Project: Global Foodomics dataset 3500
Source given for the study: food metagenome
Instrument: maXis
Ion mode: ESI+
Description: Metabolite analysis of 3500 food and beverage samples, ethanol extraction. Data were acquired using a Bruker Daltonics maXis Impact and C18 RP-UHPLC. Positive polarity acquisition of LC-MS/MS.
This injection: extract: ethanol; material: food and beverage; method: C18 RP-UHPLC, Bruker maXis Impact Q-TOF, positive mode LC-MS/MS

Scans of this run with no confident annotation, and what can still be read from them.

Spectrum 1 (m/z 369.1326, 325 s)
strong (>30%): 178.0247 193.0484 [C10H9O4+] 203.0684 [C12H11O3+] 233.1168 [C14H17O3+] 289.0740
medium (5-30%): 129.0684 [C10H9+] 137.0593 [C8H9O2+] 147.0440 [C9H7O2+] 149.0208 [C8H5O3+] 150.0317 153.0527 [C8H9O3+] 175.0376 [C10H7O3+] 175.1104 [C12H15O+] 177.0532 [C10H9O3+] 189.0909 [C12H13O2+] 194.0518 215.1056 [C14H15O2+] 229.0849 [C14H13O3+] 271.0616 297.0767 298.0466 307.0834 313.0733 327.1216 [C19H19O5+] 351.1204 [C21H19O5+] 353.1354 354.1093 369.1319 [C21H21O6+ (precursor)]
Result: C21H21O6+; most likely C21H20O6 as [M+H]+. No structure assigned.

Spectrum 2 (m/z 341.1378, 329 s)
strong (>30%): 137.0221 [C7H5O3+] 211.0744 [C14H11O2+] 239.0687 [C15H11O3+] 283.0592 [C16H11O5+]
medium (5-30%): 107.0481 [C7H7O+] 123.0432 [C7H7O2+] 138.0257 147.0426 [C9H7O2+] 149.0226 [C8H5O3+] 151.0374 [C8H7O3+] 153.0172 [C7H5O4+] 165.0683 [C13H9+] 175.1112 [C12H15O+] 179.0325 [C9H7O4+] 183.0792 [C13H11O+] 199.0745 [C13H11O2+] 212.0771 227.0685 [C14H11O3+] 240.0726 255.0631 [C15H11O4+] 267.0638 [C16H11O4+] 267.1365 [C18H19O2+] 284.0641 285.0738 [C16H13O5+] 295.1318 [C19H19O3+] 339.1216
weak (<5%): 193.0648 [C14H9O+] 268.1413
Result: Tentatively CC(C)=CCc1cc(C2Oc3cc(O)ccc3C(=O)C2O)ccc1O or a related isomer (C20H20O5, [M+H]+).
Chance of each structure for C20H20O5 [M+H]+: CC(C)=CCc1cc(C2Oc3cc(O)ccc3C(=O)C2O)ccc1O, p=40% | something else, p=60%

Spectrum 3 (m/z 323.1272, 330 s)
strong (>30%): 123.0425 [C7H7O2+] 189.0899 [C12H13O2+] 203.1055 [C13H15O2+] 211.0737 [C14H11O2+] 267.0628 [C16H11O4+] 321.1131
medium (5-30%): 145.0595 147.0437 [C9H7O2+] 147.0789 [C10H11O+] 149.0213 [C8H5O3+] 149.0593 [C9H9O2+] 161.0604 161.0954 [C11H13O+] 165.0673 [C13H9+] 171.0800 [C12H11O+] 183.0778 [C13H11O+] 190.0934 193.0639 [C14H9O+] 199.0733 [C13H11O2+] 213.0519 [C13H9O3+] 239.0703 [C15H11O3+] 254.0569 267.1370 [C18H19O2+] 268.0660 295.1303 [C19H19O3+] 306.0865 323.1235 [C20H19O4+ (precursor)]
weak (<5%): 187.0780
Result: C20H19O4+; most likely C20H18O4 as [M+H]+. No structure assigned.
Chance of each structure for C20H18O4 [M+H]+: Phaseollin, CC1(C)C=Cc2c(ccc3c2OC2c4ccc(O)cc4OCC32)O1, p=10% | Isoneorautenol, CC1(C)C=Cc2cc3c(cc2O1)OC1c2ccc(O)cc2OCC31, p=8% | Neorautenol, CC1(C)C=Cc2cc3c(cc2O1)OCC1c2ccc(O)cc2OC31, p=7% | something else, p=75%
